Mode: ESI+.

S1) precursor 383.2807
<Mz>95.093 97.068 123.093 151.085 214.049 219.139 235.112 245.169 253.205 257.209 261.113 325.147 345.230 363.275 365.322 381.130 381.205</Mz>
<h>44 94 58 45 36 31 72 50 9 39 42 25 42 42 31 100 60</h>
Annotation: Losses from the precursor: HF to 363.275. By mass alone: 123.093 C7H11N2+. tR 448 s.

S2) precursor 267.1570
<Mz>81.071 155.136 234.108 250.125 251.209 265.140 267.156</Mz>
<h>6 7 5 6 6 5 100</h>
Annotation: Tentative composition C15H23O4+. This scan alone may not settle the call. tR 449 s.

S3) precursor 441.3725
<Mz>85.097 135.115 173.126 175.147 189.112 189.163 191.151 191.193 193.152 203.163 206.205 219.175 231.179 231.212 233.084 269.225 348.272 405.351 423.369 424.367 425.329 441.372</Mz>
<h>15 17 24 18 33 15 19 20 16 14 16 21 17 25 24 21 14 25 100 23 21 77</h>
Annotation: Tentative composition C30H49O2+. Much of the strong signal is not assigned to this ion. tR 452 s.

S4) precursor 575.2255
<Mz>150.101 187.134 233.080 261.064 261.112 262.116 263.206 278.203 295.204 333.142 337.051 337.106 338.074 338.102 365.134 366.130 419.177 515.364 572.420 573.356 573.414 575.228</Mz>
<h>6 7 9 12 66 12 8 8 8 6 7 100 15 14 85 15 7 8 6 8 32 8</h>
<assignment>"" "C10H19O3+" "" "" "" "" "" "" "" "" "C13H14NaO9+" "" "" "" "C20H22NaO5+" "" "" "" "" "" "" "precursor"</assignment>
Annotation: C31H36NaO9+; most likely C31H36O9 as [M+Na]+. No structure assigned. This scan alone may not settle the call. tR 453 s.

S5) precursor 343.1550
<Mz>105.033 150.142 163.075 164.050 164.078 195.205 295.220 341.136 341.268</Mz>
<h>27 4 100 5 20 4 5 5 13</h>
<assignment>"C7H5O+" "" "C10H11O2+" "" "" "" "" "" ""</assignment>
Annotation: [M+H]+ of C20H22O5; best candidate, uncertain: Di(propylene glycol) dibenzoate, CC(COCC(C)OC(=O)c1ccccc1)OC(=O)c1ccccc1. This scan alone may not settle the call. tR 454 s.
Chance of each structure for C20H22O5 [M+H]+: 65% Di(propylene glycol) dibenzoate, CC(COCC(C)OC(=O)c1ccccc1)OC(=O)c1ccccc1 | 8% 3-(3-benzoyloxypropoxy)propyl benzoate, O=C(OCCCOCCCOC(=O)c1ccccc1)c1ccccc1 | 7% 2-(2-benzoyloxypropoxy)propyl benzoate, CC(COC(=O)c1ccccc1)OCC(C)OC(=O)c1ccccc1 | 3% 3-(2-benzoyloxypropoxy)propyl benzoate, CC(COCCCOC(=O)c1ccccc1)OC(=O)c1ccccc1 | 17% other

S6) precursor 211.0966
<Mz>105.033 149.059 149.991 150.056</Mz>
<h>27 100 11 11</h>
<assignment>"C7H5O+ benzoyl" "C9H9O2+ loss of C2H6O2" "" ""</assignment>
Annotation: [M+H]+ of C11H14O4, probably 2-(2-Hydroxyethoxy)ethyl benzoate, O=C(OCCOCCO)c1ccccc1. Likely class: Benzene and substituted derivatives. tR 454 s.
Chance of each structure for C11H14O4 [M+H]+: 81% 2-(2-Hydroxyethoxy)ethyl benzoate, O=C(OCCOCCO)c1ccccc1 | 19% other

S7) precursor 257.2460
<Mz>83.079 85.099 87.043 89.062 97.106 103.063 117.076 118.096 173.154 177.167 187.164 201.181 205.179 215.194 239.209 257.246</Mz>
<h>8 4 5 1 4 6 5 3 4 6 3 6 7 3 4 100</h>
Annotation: Ion formula C16H33O2+; adduct and structure open. This scan alone may not settle the call. tR 455 s.

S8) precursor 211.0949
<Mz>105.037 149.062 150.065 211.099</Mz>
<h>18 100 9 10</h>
<assignment>"" "C9H9O2+ loss of C2H6O2" "" "precursor"</assignment>
Annotation: [M+H]+ of C11H14O4, probably 2-(2-Hydroxyethoxy)ethyl benzoate, O=C(OCCOCCO)c1ccccc1. Likely class: Benzene and substituted derivatives. tR 456 s.
Chance of each structure for C11H14O4 [M+H]+: 76% 2-(2-Hydroxyethoxy)ethyl benzoate, O=C(OCCOCCO)c1ccccc1 | 24% other

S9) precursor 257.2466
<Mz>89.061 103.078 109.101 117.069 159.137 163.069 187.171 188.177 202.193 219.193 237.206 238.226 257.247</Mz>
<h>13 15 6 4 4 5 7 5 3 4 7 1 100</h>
<assignment>"" "" "C8H13+" "" "C9H19O2+ loss of C7H14" "" "C11H23O2+ loss of C5H10" "" "" "" "" "" "precursor"</assignment>
Annotation: C16H33O2+; most likely C16H32O2 as [M+H]+. No structure assigned. tR 458 s.
Chance of each structure for C16H32O2 [M+H]+: 18% Methyl pentadecanoate, CCCCCCCCCCCCCCC(=O)OC | 8% Palmitic acid, CCCCCCCCCCCCCCCC(=O)O | 6% undecyl pentanoate, CCCCCCCCCCCOC(=O)CCCC | 5% Ethyl myristate, CCCCCCCCCCCCCC(=O)OCC | 63% other

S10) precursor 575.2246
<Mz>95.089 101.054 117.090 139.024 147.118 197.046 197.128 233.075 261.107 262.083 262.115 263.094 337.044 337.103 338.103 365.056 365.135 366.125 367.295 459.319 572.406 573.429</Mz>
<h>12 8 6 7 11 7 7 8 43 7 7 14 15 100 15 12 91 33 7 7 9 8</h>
<assignment>"" "" "C6H13O2+" "C3H7O6+" "C11H15+" "C9H9O5+" "" "" "C13H18NaO4+" "" "" "C14H15O5+" "" "C18H18NaO5+" "" "" "" "" "" "" "" ""</assignment>
Annotation: C31H36NaO9+; most likely C31H36O9 as [M+Na]+. No structure assigned. This scan alone may not settle the call. tR 459 s.

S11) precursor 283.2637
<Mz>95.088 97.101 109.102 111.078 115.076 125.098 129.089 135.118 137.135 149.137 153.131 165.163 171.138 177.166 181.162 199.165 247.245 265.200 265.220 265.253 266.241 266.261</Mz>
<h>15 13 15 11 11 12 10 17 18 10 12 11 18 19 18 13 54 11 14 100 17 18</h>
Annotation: Losses from the precursor: H2O to 265.253, 2 H2O to 247.245. Tentative formulas, best first: C18H35O2+ 0.86. If right, neutral C18H34O2, [M+H]+. Assuming C18H35O2+: assigned ions: 265.253 C18H33O+, 247.245 C18H31+, 171.138 C10H19O2+, 165.163 C12H21+, 135.118 C10H15+, 129.089 C7H13O2+, 115.076 C6H11O2+, 109.102 C8H13+, 97.101 C7H13+. tR 463 s.

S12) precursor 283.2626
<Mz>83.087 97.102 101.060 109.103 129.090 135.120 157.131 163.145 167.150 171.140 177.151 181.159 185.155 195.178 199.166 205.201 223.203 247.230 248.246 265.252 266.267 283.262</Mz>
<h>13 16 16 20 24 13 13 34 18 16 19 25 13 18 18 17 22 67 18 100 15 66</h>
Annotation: Ion formula C18H35O2+; adduct and structure open. Much of the strong signal is not assigned to this ion. tR 465 s.

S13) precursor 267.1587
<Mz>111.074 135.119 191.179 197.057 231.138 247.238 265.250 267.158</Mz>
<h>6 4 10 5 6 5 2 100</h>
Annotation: Tentative composition C15H23O4+. This scan alone may not settle the call. tR 465 s.

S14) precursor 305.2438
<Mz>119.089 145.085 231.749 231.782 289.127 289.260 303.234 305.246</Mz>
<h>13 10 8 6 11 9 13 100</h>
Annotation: Ion formula C18H34NaO2+; adduct and structure open. Another ion of the same compound would help confirm this. tR 465 s.

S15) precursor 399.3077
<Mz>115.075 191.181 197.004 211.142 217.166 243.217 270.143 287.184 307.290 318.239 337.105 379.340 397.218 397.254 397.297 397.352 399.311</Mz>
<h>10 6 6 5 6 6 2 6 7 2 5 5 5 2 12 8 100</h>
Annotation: Tentative composition C23H43O5+. This scan alone may not settle the call. tR 467 s.

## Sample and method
Organism or sample type: Homo sapiens
Instrument: maXis
This injection: method: reverse phase C18, positive ESI, maXis II; material: skin swab; clinical group: deceased; extract: 80% methanol; treatment: decomposition of donor body outdoors
Data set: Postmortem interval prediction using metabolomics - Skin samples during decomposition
